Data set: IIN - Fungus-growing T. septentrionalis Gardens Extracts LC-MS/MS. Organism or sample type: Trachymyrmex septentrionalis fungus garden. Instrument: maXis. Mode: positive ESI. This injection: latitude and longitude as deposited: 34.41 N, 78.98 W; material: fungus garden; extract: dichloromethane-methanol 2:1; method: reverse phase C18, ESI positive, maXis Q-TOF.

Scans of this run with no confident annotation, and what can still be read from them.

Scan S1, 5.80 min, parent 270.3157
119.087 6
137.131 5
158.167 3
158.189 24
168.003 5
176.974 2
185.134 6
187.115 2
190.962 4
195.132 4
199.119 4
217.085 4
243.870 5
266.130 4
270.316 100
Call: Tentative composition C18H40N+.

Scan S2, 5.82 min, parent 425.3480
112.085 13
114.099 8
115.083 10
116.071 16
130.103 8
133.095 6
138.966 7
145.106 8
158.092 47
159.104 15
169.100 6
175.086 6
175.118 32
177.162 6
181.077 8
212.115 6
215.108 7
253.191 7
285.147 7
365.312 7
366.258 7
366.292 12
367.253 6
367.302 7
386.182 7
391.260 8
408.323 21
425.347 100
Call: Likely formula C23H44N4O3 ([M+H]+, ion C23H45N4O3+). Class: Carboxylic acids and derivatives. Estimated probability 0.73.
Annotated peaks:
425.347: precursor
408.323: C23H42N3O3+ (NH3 lost)
253.191: C14H25N2O2+
215.108: C14H15O2+
181.077: C12H9N2+
177.162: C13H21+
175.118: C6H15N4O2+
175.086: C10H11N2O+
158.092: C6H12N3O2+
116.071: C5H10NO2+

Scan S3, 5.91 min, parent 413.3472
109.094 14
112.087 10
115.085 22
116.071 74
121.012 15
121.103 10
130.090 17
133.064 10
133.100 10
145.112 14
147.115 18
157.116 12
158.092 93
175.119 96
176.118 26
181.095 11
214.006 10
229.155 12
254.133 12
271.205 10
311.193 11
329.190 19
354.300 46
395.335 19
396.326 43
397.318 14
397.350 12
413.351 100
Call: Likely formula C22H44N4O3 ([M+H]+, ion C22H45N4O3+). Class: Carboxylic acids and derivatives. Estimated probability 0.84.
Candidates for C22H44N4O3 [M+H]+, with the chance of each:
C16:0 N-Acyl Arginine, CCCCCCCCCCCCCCCC(=O)NC(CCCN=C(N)N)C(=O)O 18%
something else 82%
Annotated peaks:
413.351: precursor
397.318: C21H41N4O3+ (CH4 lost)
395.335: C22H43N4O2+ (H2O lost)
354.300: C21H40NO3+ (CH5N3 lost)
229.155: C11H21N2O3+
176.118: C10H14N3+
175.119: C6H15N4O2+
158.092: C6H12N3O2+
133.100: C10H13+
133.064: C9H9O+
116.071: C5H10NO2+
115.085: C5H11N2O+
112.087: C5H10N3+

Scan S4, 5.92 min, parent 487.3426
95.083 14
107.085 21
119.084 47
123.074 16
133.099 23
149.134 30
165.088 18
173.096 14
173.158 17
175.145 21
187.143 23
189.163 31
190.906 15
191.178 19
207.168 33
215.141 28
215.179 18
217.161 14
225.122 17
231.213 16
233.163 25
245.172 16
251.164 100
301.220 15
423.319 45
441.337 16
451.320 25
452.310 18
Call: Composition C30H47O5+; not identified further. Much of the strong signal is not assigned to this ion.

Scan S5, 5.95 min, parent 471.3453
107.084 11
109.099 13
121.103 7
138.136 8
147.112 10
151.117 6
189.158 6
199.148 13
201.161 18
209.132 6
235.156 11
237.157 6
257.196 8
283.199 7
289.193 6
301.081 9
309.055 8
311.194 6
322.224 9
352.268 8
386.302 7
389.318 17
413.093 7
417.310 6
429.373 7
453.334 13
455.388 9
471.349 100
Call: Composition C30H47O4+; not identified further. A better scan would help confirm this.

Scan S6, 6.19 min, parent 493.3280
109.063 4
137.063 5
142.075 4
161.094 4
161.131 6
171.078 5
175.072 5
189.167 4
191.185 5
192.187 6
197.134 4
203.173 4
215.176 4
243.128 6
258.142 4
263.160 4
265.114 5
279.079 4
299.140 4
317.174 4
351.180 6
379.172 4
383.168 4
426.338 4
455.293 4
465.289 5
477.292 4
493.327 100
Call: Composition C30H46NaO4+; not identified further. Another ion of the same compound would help confirm this.

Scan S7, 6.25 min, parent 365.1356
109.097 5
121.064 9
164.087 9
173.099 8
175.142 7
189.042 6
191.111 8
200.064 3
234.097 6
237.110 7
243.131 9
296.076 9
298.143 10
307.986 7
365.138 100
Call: Composition C20H22NaO5+; not identified further. Another ion of the same compound would help confirm this.

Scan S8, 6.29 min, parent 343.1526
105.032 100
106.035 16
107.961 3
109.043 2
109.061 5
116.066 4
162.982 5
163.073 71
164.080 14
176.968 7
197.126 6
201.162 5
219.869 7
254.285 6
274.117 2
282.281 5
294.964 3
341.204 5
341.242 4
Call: Composition C20H23O5+; not identified further. A better scan would help confirm this. Much of the strong signal is not assigned to this ion.

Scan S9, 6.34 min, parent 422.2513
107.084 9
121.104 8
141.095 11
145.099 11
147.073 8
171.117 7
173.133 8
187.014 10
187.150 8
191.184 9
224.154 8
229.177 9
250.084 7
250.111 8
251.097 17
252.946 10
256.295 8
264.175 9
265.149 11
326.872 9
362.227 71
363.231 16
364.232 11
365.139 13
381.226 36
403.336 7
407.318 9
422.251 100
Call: Low-mass fragments fit 173.133 C13H17+, 171.117 C13H15+.

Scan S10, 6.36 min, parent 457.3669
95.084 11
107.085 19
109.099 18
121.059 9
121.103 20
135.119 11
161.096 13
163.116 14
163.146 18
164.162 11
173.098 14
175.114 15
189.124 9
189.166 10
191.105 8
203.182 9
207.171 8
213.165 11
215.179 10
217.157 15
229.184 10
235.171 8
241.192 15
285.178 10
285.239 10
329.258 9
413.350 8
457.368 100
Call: Composition C30H49O3+; not identified further.

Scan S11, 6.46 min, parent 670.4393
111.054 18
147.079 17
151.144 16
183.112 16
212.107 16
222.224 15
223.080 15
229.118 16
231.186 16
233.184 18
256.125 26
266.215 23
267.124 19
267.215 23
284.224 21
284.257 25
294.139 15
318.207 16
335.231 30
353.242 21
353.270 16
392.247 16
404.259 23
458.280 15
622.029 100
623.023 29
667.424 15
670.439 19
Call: Tentative composition C33H60N5O9+. A better scan would help confirm this. Estimated probability 0.72.
Candidates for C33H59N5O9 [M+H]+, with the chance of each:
Stephensiolide I, CCCCCCCCCCCC(=O)NC1C(=O)NC(CO)C(=O)NC(CO)C(=O)NC(C(C)C)C(=O)NC(C(C)CC)C(=O)OC1C 24%
something else 76%
Annotated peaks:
670.439: precursor
458.280: C17H40N5O9+
392.247: C16H34N5O6+
318.207: C19H28NO3+
294.139: C9H20N5O6+
284.224: C16H30NO3+
256.125: C6H18N5O6+
231.186: C15H23N2+
229.118: C10H17N2O4+
223.080: C8H15O7+
212.107: C14H14NO+
147.079: C10H11O+

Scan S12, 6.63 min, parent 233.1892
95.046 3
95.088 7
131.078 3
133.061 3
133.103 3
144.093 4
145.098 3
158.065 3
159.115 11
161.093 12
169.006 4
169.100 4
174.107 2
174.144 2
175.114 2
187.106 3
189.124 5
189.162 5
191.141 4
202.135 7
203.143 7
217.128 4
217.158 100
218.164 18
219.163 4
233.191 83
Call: Likely formula C16H24O ([M+H]+, ion C16H25O+). A better scan would help confirm this. Estimated probability 0.80.
Annotated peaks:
233.191: precursor
217.158: C15H21O+ (CH4 lost)
203.143: C14H19O+ (C2H6 lost)
159.115: C12H15+ (C4H10O lost)

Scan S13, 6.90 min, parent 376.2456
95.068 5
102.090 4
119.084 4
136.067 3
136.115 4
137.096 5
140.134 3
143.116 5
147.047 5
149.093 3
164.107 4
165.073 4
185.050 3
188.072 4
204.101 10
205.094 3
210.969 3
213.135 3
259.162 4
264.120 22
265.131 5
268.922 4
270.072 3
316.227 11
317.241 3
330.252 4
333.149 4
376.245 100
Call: Tentative composition C20H35NNaO4+. A better scan would help confirm this.

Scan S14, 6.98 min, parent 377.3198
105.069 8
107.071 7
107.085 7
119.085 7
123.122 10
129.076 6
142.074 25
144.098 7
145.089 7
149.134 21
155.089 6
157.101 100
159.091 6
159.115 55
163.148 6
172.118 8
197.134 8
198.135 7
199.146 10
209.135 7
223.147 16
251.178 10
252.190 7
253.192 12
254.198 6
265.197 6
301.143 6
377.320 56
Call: Tentative composition C28H41+. Estimated probability 0.75.
Annotated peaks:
377.320: precursor
265.197: C20H25+
251.178: C19H23+
223.147: C17H19+
163.148: C12H19+
159.115: C12H15+
157.101: C12H13+
149.134: C11H17+
119.085: C9H11+
107.085: C8H11+
105.069: C8H9+

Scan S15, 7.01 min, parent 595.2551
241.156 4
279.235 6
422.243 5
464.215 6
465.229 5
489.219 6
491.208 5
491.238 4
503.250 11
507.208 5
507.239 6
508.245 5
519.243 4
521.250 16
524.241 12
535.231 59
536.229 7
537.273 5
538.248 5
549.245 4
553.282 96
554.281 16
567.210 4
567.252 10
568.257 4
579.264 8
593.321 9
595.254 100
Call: Likely formula C34H34N4O6 ([M+H]+, ion C34H35N4O6+).

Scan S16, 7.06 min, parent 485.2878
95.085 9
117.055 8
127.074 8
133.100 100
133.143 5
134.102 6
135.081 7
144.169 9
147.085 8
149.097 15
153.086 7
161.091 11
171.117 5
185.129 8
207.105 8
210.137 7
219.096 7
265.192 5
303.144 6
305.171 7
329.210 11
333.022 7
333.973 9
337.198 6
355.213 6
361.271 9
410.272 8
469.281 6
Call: Likely CCCc1ccc(C2OC(C(O)CO)C3OC(c4ccc(CCC)cc4)OC(CCC)C3O2)cc1 (C29H40O6, [M+H]+). Estimated probability 0.83.
Candidates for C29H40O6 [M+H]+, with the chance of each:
CCCc1ccc(C2OC(C(O)CO)C3OC(c4ccc(CCC)cc4)OC(CCC)C3O2)cc1 83%
something else 17%
Annotated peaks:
361.271: C23H37O3+
355.213: C19H31O6+
337.198: C19H29O5+
329.210: C21H29O3+
171.117: C13H15+
149.097: C10H13O+
135.081: C9H11O+
133.100: C10H13+
127.074: C7H11O2+
117.055: C5H9O3+
95.085: C7H11+

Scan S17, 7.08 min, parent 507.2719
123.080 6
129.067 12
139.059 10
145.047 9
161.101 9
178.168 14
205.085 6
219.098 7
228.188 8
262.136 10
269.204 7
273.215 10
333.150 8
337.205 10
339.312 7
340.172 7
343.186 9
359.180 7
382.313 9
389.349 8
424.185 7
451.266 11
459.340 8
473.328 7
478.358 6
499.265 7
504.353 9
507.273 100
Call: Tentative composition C29H40NaO6+. Another ion of the same compound would help confirm this.

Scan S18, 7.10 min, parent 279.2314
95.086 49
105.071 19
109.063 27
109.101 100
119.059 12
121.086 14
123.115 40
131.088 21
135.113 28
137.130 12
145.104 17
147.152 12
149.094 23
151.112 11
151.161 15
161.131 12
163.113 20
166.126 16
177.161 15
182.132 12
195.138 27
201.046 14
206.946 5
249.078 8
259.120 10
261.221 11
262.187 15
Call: Likely formula C18H30O2 ([M+H]+, ion C18H31O2+). Estimated probability 0.78.
Annotated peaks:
261.221: C18H29O+ (H2O lost)
195.138: C12H19O2+ (C6H12 lost)
163.113: C11H15O+
161.131: C12H17+
151.112: C10H15O+
123.115: C9H15+
109.101: C8H13+
105.071: C8H9+
95.086: C7H11+

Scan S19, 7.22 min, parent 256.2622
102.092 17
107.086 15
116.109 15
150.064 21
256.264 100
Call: Tentative composition C16H34NO+.
